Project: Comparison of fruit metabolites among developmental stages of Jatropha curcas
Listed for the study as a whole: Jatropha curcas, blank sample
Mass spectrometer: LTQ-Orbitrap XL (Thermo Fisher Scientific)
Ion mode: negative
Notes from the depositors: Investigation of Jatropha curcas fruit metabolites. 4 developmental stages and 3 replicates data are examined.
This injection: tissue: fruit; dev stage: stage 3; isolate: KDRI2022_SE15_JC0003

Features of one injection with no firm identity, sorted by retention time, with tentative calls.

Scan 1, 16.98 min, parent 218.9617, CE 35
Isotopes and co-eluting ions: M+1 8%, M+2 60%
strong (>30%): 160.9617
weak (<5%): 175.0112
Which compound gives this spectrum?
The ion is C8H5Cl2O3-. This scan alone may not settle the call. Some main peaks are unassigned, so the spectrum may be mixed.

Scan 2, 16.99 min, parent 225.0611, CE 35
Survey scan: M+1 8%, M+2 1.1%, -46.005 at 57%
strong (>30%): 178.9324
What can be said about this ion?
Ion formula probably C7H13O8-. This scan alone may not settle the call. Some main peaks are unassigned, so the spectrum may be mixed.

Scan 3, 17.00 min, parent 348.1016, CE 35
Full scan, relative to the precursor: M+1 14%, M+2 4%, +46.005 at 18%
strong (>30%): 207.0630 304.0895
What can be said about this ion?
Tentatively Ampicillin, CC1(C)SC2C(NC(=O)C(N)c3ccccc3)C(=O)N2C1C(=O)O or a related isomer (C16H19N3O4S, [M-H]-). This scan alone may not settle the call.
Ranked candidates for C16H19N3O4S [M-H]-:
  Ampicillin, CC1(C)SC2C(NC(=O)C(N)c3ccccc3)C(=O)N2C1C(=O)O 56%
  CC1(C)SC2CN(NC(=O)Cc3ccccc3)C(=O)N2C1C(=O)O 6%
  Penicillin T, CC1(C)SC2C(NC(=O)Cc3ccc(N)cc3)C(=O)N2C1C(=O)O 6%
  cephradine, CC1=C(C(=O)O)N2C(=O)C(NC(=O)C(N)C3=CCC=CC3)C2SC1 4%
  something else 28%

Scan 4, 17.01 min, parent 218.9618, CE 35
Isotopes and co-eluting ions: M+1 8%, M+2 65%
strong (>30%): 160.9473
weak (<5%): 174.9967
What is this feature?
Ion formula probably C8H5Cl2O3-. Some main peaks are unassigned, so the spectrum may be mixed.

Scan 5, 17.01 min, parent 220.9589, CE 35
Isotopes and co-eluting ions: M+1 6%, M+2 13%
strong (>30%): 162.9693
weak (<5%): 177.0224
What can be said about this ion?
The ion is C8H5Cl2O3-. What was isolated is the M+2 isotope of that ion.

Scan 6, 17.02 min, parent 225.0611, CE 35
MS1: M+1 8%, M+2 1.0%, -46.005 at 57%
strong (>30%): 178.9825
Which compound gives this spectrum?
Ion formula probably C7H13O8-. This scan alone may not settle the call. Some main peaks are unassigned, so the spectrum may be mixed.

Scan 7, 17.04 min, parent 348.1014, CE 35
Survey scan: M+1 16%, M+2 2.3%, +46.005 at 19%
strong (>30%): 207.0482 [C11H11O2S-] 304.0238
Which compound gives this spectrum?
Tentatively Ampicillin, CC1(C)SC2C(NC(=O)C(N)c3ccccc3)C(=O)N2C1C(=O)O or a related isomer (C16H19N3O4S, [M-H]-). This scan alone may not settle the call.
Ranked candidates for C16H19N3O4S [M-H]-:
  Ampicillin, CC1(C)SC2C(NC(=O)C(N)c3ccccc3)C(=O)N2C1C(=O)O 68%
  Penicillin T, CC1(C)SC2C(NC(=O)Cc3ccc(N)cc3)C(=O)N2C1C(=O)O 3%
  something else 29%

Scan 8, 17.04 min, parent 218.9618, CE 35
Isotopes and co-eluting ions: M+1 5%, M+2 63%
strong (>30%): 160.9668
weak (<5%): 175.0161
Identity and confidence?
Ion formula probably C8H5Cl2O3-. Some main peaks are unassigned, so the spectrum may be mixed.

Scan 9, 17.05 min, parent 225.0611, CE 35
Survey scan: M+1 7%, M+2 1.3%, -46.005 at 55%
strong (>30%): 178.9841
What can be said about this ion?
Ion formula probably C7H13O8-. This scan alone may not settle the call. Some main peaks are unassigned, so the spectrum may be mixed.

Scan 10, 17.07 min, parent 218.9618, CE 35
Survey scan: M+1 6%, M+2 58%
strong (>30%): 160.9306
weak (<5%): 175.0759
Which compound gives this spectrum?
The ion is C8H5Cl2O3-. This scan alone may not settle the call. Some main peaks are unassigned, so the spectrum may be mixed.

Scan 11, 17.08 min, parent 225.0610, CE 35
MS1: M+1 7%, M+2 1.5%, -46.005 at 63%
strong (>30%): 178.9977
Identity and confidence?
Ion formula probably C7H13O8-. This scan alone may not settle the call. Some main peaks are unassigned, so the spectrum may be mixed.

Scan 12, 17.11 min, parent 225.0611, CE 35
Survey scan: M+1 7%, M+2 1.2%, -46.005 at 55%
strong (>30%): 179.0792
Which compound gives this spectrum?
Ion formula probably C7H13O8-. This scan alone may not settle the call. Some main peaks are unassigned, so the spectrum may be mixed.

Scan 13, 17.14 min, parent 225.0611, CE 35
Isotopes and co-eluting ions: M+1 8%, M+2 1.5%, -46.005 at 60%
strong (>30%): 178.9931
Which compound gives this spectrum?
Ion formula probably C7H13O8-. This scan alone may not settle the call. Some main peaks are unassigned, so the spectrum may be mixed.

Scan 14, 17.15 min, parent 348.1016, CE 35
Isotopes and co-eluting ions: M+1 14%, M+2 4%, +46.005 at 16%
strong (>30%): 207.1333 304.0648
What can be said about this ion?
Ion formula probably C16H18N3O4S-. This scan alone may not settle the call. Some main peaks are unassigned, so the spectrum may be mixed.

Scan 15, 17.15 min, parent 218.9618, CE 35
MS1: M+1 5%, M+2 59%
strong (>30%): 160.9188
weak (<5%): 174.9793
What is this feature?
The ion is C8H5Cl2O3-. This scan alone may not settle the call. Some main peaks are unassigned, so the spectrum may be mixed.

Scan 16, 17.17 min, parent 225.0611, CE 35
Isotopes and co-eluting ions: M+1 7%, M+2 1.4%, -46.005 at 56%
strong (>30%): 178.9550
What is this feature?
Ion formula probably C7H13O8-. This scan alone may not settle the call. Some main peaks are unassigned, so the spectrum may be mixed.

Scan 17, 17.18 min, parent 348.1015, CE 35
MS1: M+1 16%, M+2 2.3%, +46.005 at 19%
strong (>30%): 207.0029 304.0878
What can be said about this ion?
Ion formula probably C16H18N3O4S-. This scan alone may not settle the call. Some main peaks are unassigned, so the spectrum may be mixed.

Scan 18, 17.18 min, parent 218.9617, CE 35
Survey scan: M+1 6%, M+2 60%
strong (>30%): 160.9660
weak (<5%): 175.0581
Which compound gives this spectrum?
The ion is C8H5Cl2O3-. This scan alone may not settle the call. Some main peaks are unassigned, so the spectrum may be mixed.

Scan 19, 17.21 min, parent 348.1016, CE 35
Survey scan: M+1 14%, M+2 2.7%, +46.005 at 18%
strong (>30%): 207.0595 [C10H11N2OS-] 304.0362
What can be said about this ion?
Tentatively Ampicillin, CC1(C)SC2C(NC(=O)C(N)c3ccccc3)C(=O)N2C1C(=O)O or a related isomer (C16H19N3O4S, [M-H]-).
Ranked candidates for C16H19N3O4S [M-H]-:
  Ampicillin, CC1(C)SC2C(NC(=O)C(N)c3ccccc3)C(=O)N2C1C(=O)O 32%
  Penicillin T, CC1(C)SC2C(NC(=O)Cc3ccc(N)cc3)C(=O)N2C1C(=O)O 4%
  something else 64%

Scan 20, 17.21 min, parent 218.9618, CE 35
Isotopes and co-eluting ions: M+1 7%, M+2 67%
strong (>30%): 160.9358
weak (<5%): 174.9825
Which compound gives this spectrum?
Ion formula probably C8H5Cl2O3-. Some main peaks are unassigned, so the spectrum may be mixed.

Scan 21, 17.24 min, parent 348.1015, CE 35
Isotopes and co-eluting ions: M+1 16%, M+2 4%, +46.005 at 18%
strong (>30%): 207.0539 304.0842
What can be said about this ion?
Tentatively Ampicillin, CC1(C)SC2C(NC(=O)C(N)c3ccccc3)C(=O)N2C1C(=O)O or a related isomer (C16H19N3O4S, [M-H]-). This scan alone may not settle the call.
Ranked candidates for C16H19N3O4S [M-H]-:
  Ampicillin, CC1(C)SC2C(NC(=O)C(N)c3ccccc3)C(=O)N2C1C(=O)O 56%
  CC1(C)SC2CN(NC(=O)Cc3ccccc3)C(=O)N2C1C(=O)O 6%
  Penicillin T, CC1(C)SC2C(NC(=O)Cc3ccc(N)cc3)C(=O)N2C1C(=O)O 6%
  cephradine, CC1=C(C(=O)O)N2C(=O)C(NC(=O)C(N)C3=CCC=CC3)C2SC1 4%
  something else 28%

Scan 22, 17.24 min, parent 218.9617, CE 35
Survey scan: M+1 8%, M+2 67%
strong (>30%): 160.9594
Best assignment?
The ion is C8H5Cl2O3-. Some main peaks are unassigned, so the spectrum may be mixed.
